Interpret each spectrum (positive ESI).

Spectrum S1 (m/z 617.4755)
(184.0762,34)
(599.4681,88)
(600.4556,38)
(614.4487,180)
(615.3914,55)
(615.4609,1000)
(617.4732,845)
Ion formula probably C36H66NaO6+. A better scan would help confirm this. Elutes at 10.5 min.

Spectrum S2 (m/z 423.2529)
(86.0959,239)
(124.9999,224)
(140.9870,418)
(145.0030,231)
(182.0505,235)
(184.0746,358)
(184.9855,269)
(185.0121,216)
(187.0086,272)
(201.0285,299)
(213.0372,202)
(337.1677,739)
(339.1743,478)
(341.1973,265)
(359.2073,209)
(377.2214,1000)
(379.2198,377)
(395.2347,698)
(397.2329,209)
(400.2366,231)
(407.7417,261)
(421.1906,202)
Low-mass fragments fit 86.0959 C5H12N+. No formula scored well. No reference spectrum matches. Elutes at 11.1 min.

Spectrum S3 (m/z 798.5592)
(86.0962,49) "C5H12N+"
(125.0001,78)
(146.9809,47)
(184.0740,1000)
(185.0772,45)
(613.4807,103)
(614.4858,33)
(780.5543,87) "C42H80NNaO8P+"
(781.5598,31)
(796.5469,146)
(796.6204,85)
(798.5505,44)
Ion formula probably C42H82NNaO9P+. Another ion of the same compound would help confirm this. Elutes at 11.1 min.

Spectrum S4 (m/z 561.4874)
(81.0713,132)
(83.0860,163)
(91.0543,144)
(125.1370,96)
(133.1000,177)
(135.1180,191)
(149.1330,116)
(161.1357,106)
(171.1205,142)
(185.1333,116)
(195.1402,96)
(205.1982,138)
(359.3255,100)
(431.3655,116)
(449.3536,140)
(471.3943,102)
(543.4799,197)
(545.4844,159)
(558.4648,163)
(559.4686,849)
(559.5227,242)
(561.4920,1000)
Ion formula probably C36H65O4+. A better scan would help confirm this. Elutes at 11.7 min.

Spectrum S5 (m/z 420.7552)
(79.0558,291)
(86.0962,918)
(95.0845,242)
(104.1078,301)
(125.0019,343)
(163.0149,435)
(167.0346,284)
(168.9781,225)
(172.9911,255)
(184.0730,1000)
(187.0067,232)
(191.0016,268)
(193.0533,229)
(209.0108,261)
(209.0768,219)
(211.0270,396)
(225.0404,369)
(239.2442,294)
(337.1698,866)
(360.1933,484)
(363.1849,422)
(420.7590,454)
Low-mass fragments fit 104.1078 C5H14NO+, 86.0962 C5H12N+. Often a marker: 104.1078 (choline); isomers are possible. No formula scored well. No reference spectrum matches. Elutes at 11.8 min.

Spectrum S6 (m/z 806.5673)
(86.0963,79) "C5H12N+"
(125.0001,75) "C2H6O4P+"
(146.9822,267)
(184.0740,1000) "C5H15NO4P+"
(185.0769,61)
(601.5208,43) "C39H69O4+"
(623.4994,98)
(624.5043,46)
(747.4896,44)
(784.5875,59)
(785.5864,49)
(790.5744,30)
(806.5673,792)
Likely formula C46H80NO8P ([M+H]+, ion C46H81NO8P+). Class: Glycerophospholipids. Elutes at 11.8 min.

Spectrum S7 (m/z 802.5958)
(86.0965,80) "C5H12N+"
(125.0001,54) "C2H6O4P+"
(146.9826,187)
(184.0741,1000) "C5H15NO4P+"
(601.5220,69) "C39H69O4+"
(623.5027,124)
(624.5043,44)
(747.4937,51)
(784.5868,68) "C44H83NO8P+"
(785.5954,37)
(799.6741,32)
(800.6660,31)
Likely formula C44H84NO9P ([M+H]+, ion C44H85NO9P+). Elutes at 11.8 min.

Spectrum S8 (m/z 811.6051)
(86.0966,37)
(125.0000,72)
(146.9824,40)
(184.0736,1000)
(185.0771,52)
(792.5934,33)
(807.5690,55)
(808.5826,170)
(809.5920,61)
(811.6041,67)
[M+H]+ of PC 38:4, C46H84NO8P. What was isolated is the M+1 isotope of that ion. Elutes at 12.0 min.

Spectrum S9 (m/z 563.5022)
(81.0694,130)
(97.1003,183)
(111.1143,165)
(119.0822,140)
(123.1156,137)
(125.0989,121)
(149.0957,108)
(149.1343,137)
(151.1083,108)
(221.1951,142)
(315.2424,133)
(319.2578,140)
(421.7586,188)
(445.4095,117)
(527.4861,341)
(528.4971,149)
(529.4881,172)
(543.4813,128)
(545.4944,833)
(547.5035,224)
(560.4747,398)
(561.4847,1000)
Low-mass fragments fit 151.1083 C5H15N2O3+, 81.0694 C6H9+. No formula scored well. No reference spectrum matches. Elutes at 12.1 min.

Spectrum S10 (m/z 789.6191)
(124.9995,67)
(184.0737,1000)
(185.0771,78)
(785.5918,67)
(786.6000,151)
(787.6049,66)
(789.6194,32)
Tentatively the lipid PC 36:1 (C44H86NO8P, [M+H]+). What was isolated is the M+1 isotope of that ion. Elutes at 12.7 min.

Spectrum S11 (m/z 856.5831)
(86.0961,87) "C5H12N+"
(97.1026,52)
(105.0715,54)
(110.0611,60) "C6H8NO+"
(125.0033,121)
(146.9834,388)
(164.9930,64)
(165.1180,54)
(184.0733,1000) "C5H15NO4P+"
(184.8913,59)
(185.0776,78)
(221.0635,62)
(235.1283,61)
(267.0013,65)
(284.0008,153)
(601.4629,65)
(673.5168,149)
(674.5049,84)
(852.7003,88)
(853.4449,69)
(854.7148,96)
(856.5873,608) "C50H83NO8P+ (precursor)"
Likely formula C50H82NO8P ([M+H]+, ion C50H83NO8P+). Class: Glycerophospholipids. Elutes at 12.8 min.

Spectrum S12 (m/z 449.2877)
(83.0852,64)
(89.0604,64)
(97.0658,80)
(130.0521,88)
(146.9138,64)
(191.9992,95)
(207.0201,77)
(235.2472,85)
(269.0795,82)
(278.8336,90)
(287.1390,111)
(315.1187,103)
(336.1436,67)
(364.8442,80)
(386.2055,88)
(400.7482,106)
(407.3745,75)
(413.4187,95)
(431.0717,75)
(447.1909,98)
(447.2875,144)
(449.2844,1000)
Low-mass fragments fit 97.0658 C6H9O+, 89.0604 C4H9O2+, 83.0852 C6H11+. Often a marker: 89.0604 (polyethylene glycol unit); isomers are possible. No formula scored well. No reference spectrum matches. Elutes at 13.3 min.

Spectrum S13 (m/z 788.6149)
(86.0953,31)
(124.0871,130)
(124.9991,64) "C2H6O4P+"
(146.9820,34)
(184.0738,1000) "C5H15NO4P+"
(185.0768,53)
(784.5773,62)
(785.5799,86)
(785.6458,72)
(786.6036,114)
(788.6065,57)
Likely formula C44H86NO8P ([M+H]+, ion C44H87NO8P+). Class: Glycerophospholipids. A better scan would help confirm this. Elutes at 14.5 min.

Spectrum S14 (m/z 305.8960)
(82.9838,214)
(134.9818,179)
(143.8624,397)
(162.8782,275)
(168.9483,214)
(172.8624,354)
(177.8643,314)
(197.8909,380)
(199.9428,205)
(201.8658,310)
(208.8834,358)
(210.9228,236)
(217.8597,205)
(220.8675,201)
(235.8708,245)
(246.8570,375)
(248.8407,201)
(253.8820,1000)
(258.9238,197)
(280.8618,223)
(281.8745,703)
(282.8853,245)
Likely inorganic or metal-containing ion. Elutes at 15.0 min.

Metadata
Organism: Homo sapiens
Mass spectrometer: maXis 4G
Preparation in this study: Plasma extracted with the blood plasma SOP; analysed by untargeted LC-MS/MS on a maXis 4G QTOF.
Material: blood plasma
Clinical group: healthy
Data set: Nobel twin study blood plasma
Keywords: blood, serum, twins, NAFLD, Cirrhosis
Repository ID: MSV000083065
